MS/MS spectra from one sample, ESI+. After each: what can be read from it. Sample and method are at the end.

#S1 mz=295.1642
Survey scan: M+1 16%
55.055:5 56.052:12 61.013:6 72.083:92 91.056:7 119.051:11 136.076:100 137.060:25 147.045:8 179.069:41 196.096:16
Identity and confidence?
Tentatively COC(=O)C(Cc1ccc(O)cc1)NC(=O)C(N)C(C)C or a related isomer (C15H22N2O4, [M+H]+). Likely class: Carboxylic acids and derivatives. Confidence 0.52. It comes off at 44 s.
Structure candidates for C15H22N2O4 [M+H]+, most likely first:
  COC(=O)C(Cc1ccc(O)cc1)NC(=O)C(N)C(C)C (0.52)
  none of these (0.48)
Peaks:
  147.045 C9H7O2+ loss of C6H16N2O2
  137.060 C8H9O2+ loss of C7H14N2O2
  136.076 C8H10NO+ loss of C7H13NO3
  119.051 C8H7O+ loss of C7H16N2O3
  91.056 C7H7+
  72.083 C4H10N+
  55.055 C4H7+

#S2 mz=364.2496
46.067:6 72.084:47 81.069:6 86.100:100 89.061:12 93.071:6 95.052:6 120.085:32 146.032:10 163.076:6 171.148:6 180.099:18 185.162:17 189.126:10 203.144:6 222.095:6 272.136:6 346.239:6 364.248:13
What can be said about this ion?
By mass alone: 93.071 C7H9+, 89.061 C4H9O2+. No formula scored well. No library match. It comes off at 44 s.

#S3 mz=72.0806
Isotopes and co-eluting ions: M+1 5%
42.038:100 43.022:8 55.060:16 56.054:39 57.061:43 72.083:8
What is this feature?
The ion is C4H10N+. May be an in-source fragment. Some main peaks are unassigned, so the spectrum may be mixed. It comes off at 45 s.

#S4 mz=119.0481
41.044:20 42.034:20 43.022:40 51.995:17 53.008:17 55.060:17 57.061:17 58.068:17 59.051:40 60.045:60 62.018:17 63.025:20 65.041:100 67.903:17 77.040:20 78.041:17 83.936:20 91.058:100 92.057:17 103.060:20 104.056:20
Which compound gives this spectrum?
Tentative composition C8H7O+. Another ion of the same compound would help confirm this. Some main peaks are unassigned, so the spectrum may be mixed. It comes off at 45 s.

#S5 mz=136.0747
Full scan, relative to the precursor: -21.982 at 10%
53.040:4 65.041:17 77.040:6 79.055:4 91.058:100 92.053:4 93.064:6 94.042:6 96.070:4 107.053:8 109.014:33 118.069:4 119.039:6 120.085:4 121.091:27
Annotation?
The ion is C8H10NO+. May be an in-source fragment. Some main peaks are unassigned, so the spectrum may be mixed. It comes off at 45 s.

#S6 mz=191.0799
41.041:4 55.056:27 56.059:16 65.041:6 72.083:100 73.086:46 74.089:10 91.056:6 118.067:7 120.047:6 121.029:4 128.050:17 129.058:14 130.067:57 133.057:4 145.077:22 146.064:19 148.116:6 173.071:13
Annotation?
Losses from the precursor: H2O to 173.071, CH2O2 to 145.077. By mass alone: 72.083 C4H10N+. No formula scored well. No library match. It comes off at 45 s.

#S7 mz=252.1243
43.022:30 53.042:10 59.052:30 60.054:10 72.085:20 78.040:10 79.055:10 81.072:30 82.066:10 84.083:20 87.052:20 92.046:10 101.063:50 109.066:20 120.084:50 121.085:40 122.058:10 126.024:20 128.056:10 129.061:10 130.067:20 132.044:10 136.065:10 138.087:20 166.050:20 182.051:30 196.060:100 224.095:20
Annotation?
Tentative composition C13H18NO4+. This spectrum alone may not be enough to confirm it. Some main peaks are unassigned, so the spectrum may be mixed. It comes off at 45 s.

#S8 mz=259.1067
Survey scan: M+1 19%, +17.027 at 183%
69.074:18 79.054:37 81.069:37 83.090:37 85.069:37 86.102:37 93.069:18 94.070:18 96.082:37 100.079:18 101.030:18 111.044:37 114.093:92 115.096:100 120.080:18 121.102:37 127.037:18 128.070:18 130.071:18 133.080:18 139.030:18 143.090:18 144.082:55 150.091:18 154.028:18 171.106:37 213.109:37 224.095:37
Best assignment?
The ion is C14H15N2O3+. Another ion of the same compound would help confirm this. Some main peaks are unassigned, so the spectrum may be mixed. It comes off at 45 s.

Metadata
Organism or sample type: Haliotis discus hannai
Instrument: ABI Sciex 5600 TripleTOF
Study design: Juvenile Pacific abalone were acclimated at 10 °C or 30 °C for 62 days, then exposed to acute 31 °C heat stress. Hepatopancreas metabolomes were compared before and after heat exposure to study metabolic adaptation to heat.
This injection: method: positive ion mode, HILIC; acclimation: 30 °C for 62 days; treatment: 31 °C acute heat for 3 hours; material: hepatopancreas; heat exposure: group H exposure to 31°C for 3hours
Dataset: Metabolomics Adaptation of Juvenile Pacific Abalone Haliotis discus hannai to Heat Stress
